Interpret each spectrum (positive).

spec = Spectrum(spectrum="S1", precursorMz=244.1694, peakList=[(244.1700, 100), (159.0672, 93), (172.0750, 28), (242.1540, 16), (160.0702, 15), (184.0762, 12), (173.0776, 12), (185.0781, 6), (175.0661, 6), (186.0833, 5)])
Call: Tentatively HHQ, CCCCCCCc1cc(=O)c2ccccc2[nH]1 (C16H21NO, [M+H]+). A better scan would help confirm this. Confidence 0.63. Elutes at 3.8 min.
Peak formulas, by exact mass: 172.0750 C11H10NO+ (C5H12 lost); 244.1700 C16H22NO+ precursor
Chance of each structure for C16H21NO [M+H]+: HHQ, CCCCCCCc1cc(=O)c2ccccc2[nH]1 0.63; none of these 0.37

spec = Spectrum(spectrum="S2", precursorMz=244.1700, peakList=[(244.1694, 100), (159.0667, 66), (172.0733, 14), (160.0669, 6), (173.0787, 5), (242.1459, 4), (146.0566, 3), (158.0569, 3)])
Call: Likely formula C16H21NO ([M+H]+, ion C16H22NO+). A better scan would help confirm this. Confidence 0.71. Elutes at 4.0 min.
Chance of each structure for C16H21NO [M+H]+: HHQ, CCCCCCCc1cc(=O)c2ccccc2[nH]1 0.10; 2-(5-methylhexyl)-1H-quinolin-4-one, CC(C)CCCCc1cc(=O)c2ccccc2[nH]1 0.03; none of these 0.87

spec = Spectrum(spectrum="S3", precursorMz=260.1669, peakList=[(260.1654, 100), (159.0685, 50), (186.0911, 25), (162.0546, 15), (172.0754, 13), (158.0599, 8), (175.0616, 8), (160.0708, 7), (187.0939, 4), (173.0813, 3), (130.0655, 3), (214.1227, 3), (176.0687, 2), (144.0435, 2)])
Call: Probably not a sample metabolite as such: calcium adduct ion, CaC15H26N+. Confidence 0.70. Elutes at 4.0 min.

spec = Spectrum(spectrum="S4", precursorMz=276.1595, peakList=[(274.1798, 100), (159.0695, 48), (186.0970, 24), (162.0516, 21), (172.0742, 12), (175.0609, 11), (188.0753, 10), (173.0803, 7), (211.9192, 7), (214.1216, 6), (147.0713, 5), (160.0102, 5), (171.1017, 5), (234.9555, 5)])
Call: Best ion formula, uncertain: C16H22NO3+. Much of the strong signal is not assigned to this ion. Elutes at 4.1 min.

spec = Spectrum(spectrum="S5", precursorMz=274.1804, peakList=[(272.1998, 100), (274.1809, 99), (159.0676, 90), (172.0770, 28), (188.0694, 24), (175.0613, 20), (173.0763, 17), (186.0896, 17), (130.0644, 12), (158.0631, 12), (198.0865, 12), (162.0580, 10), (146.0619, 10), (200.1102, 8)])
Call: Likely formula C17H23NO2 ([M+H]+, ion C17H24NO2+). Likely class: Quinolines and derivatives. Confidence 0.96. Elutes at 4.1 min.
Peak formulas, by exact mass: 130.0644 C9H8N+; 146.0619 C9H8NO+; 172.0770 C11H10NO+; 186.0896 C12H12NO+ (C5H12O lost); 188.0694 C11H10NO2+ (C6H14 lost); 274.1809 C17H24NO2+ precursor
Chance of each structure for C17H23NO2 [M+H]+: 2-n-octyl-4-hydroxyquinoline N-oxide, CCCCCCCCc1cc(O)c2ccccc2[n+]1[O-] 0.36; 2-heptyl-1-methoxy-4(1H)-quinolinone, CCCCCCCc1cc(=O)c2ccccc2n1OC 0.09; 3-heptyl-1-hydroxy-2-methylquinolin-4-one, CCCCCCCc1c(C)n(O)c2ccccc2c1=O 0.03; none of these 0.52

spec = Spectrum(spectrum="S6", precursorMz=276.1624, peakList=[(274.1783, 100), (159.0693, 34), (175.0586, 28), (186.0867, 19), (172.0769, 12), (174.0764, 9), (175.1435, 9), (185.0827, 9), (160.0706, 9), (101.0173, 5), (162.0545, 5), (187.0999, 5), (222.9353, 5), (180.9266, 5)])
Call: Composition C16H22NO3+; not identified further. A better scan would help confirm this. Much of the strong signal is not assigned to this ion. Elutes at 4.2 min.

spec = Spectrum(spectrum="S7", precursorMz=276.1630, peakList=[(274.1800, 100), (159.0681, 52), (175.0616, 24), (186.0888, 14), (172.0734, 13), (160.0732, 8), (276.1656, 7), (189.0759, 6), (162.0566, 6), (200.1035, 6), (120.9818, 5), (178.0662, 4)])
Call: Best ion formula, uncertain: C16H22NO3+. A better scan would help confirm this. Much of the strong signal is not assigned to this ion. Elutes at 4.2 min.

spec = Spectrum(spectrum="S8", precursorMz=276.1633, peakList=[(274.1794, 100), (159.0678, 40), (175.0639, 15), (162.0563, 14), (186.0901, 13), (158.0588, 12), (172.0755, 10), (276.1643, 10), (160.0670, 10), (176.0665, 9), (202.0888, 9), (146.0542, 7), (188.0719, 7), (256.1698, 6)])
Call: Likely formula C16H21NO3 ([M+H]+, ion C16H22NO3+). Likely class: Quinolines and derivatives. A better scan would help confirm this. Confidence 0.81. Elutes at 4.3 min.
Peak formulas, by exact mass: 158.0588 C10H8NO+; 162.0563 C9H8NO2+; 172.0755 C11H10NO+; 186.0901 C12H12NO+ (C4H10O2 lost); 188.0719 C11H10NO2+ (C5H12O lost)
Chance of each structure: 2-heptyl-1,3-dihydroxyquinolin-4-one, CCCCCCCc1c(O)c(=O)c2ccccc2n1O as [M+H]+ 0.11; 1-hydroxy-2-(7-hydroxyheptyl)quinolin-1-ium-4-ol, OCCCCCCCc1cc(O)c2ccccc2[n+]1O as [M+H]+ 0.09; 3-hydroxy-2-(7-hydroxyheptyl)-1H-quinolin-4-one, OCCCCCCCc1nc2ccccc2c(O)c1O as [M+H]+ (in silico) 0.09; none of these 0.71

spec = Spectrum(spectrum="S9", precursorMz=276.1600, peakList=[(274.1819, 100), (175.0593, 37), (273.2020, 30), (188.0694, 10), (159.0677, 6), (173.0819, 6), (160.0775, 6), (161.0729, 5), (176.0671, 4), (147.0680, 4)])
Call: Composition C16H22NO3+; not identified further. Much of the strong signal is not assigned to this ion. Elutes at 4.3 min.

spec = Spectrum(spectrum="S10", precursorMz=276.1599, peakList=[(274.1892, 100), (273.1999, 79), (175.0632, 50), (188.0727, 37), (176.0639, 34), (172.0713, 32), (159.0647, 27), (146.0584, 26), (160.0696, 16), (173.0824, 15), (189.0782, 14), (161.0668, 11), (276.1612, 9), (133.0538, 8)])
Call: Composition C16H22NO3+; not identified further. A better scan would help confirm this. Much of the strong signal is not assigned to this ion. Elutes at 4.4 min.

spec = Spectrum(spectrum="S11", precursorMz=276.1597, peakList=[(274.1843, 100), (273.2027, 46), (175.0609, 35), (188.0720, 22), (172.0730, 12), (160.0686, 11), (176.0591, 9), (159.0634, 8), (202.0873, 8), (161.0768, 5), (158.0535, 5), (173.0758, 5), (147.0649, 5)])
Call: Likely formula C16H21NO3 ([M+H]+, ion C16H22NO3+). Much of the strong signal is not assigned to this ion. Elutes at 4.4 min.

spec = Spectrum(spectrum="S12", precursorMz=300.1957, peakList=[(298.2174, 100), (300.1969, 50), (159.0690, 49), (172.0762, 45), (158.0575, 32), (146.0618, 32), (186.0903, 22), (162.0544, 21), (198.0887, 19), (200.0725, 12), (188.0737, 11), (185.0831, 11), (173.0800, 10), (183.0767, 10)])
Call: Composition C19H26NO2+; not identified further. Confidence 0.95. Elutes at 4.5 min.
Peak formulas, by exact mass: 146.0618 C9H8NO+; 162.0544 C9H8NO2+; 172.0762 C11H10NO+; 186.0903 C12H12NO+; 200.0725 C12H10NO2+; 300.1969 C19H26NO2+ precursor
Chance of each structure for C19H25NO2 [M+H]+: 1-hydroxy-3-methyl-2-[(E)-non-2-enyl]quinolin-4-one, CCCCCCC=CCc1c(C)c(=O)c2ccccc2n1O 0.20; 2-[(E)-1-hydroxynon-2-enyl]-3-methyl-1H-quinolin-4-one, CCCCCCC=CC(O)c1[nH]c2ccccc2c(=O)c1C 0.04; none of these 0.76

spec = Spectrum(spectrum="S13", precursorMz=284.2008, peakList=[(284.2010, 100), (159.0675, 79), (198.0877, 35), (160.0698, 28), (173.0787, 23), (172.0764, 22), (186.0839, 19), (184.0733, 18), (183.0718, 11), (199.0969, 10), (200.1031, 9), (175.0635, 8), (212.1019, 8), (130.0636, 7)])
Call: Likely formula C19H25NO ([M+H]+, ion C19H26NO+). Elutes at 4.5 min.

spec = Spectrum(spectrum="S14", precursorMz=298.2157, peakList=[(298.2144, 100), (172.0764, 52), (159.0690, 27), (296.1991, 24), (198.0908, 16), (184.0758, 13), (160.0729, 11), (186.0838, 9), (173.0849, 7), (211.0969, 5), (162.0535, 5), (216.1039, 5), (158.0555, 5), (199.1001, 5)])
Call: Likely formula C20H27NO ([M+H]+, ion C20H28NO+). Likely class: Quinolines and derivatives. Confidence 0.92. Elutes at 4.6 min.
Peak formulas, by exact mass: 172.0764 C11H10NO+; 184.0758 C12H10NO+; 198.0908 C13H12NO+; 298.2144 C20H28NO+ precursor
Chance of each structure for C20H27NO [M+H]+: 2-undec-3-enyl-1H-quinolin-4-one, CCCCCCCC=CCCc1cc(=O)c2ccccc2[nH]1 0.30; 3-ethyl-2-non-1-enyl-1H-quinolin-4-one, CCCCCCCC=Cc1[nH]c2ccccc2c(=O)c1CC 0.07; 4-heptyl-2,3,4,10-tetrahydro-1H-acridin-9-one, CCCCCCCC1CCCc2c1[nH]c1ccccc1c2=O 0.04; none of these 0.59

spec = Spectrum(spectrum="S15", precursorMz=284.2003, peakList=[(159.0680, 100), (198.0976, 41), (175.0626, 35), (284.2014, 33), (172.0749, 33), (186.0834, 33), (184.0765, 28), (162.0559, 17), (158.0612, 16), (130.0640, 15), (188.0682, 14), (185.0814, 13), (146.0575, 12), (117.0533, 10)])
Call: Likely formula C19H25NO ([M+H]+, ion C19H26NO+). Likely class: Quinolines and derivatives. A better scan would help confirm this. Confidence 0.72. Elutes at 4.6 min.
Peak formulas, by exact mass: 130.0640 C9H8N+; 158.0612 C10H8NO+; 172.0749 C11H10NO+; 184.0765 C12H10NO+; 284.2014 C19H26NO+ precursor

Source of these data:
Organism or sample type: Pseudomonas aeruginosa
Mass spectrometer: microTOF LC
Study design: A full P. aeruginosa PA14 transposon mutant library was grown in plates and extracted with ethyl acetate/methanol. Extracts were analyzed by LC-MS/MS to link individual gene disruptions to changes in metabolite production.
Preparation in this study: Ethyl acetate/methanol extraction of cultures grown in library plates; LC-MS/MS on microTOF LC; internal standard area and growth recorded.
Strain: PA14
Genotype: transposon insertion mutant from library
Extract: ethyl acetate/methanol
Dataset: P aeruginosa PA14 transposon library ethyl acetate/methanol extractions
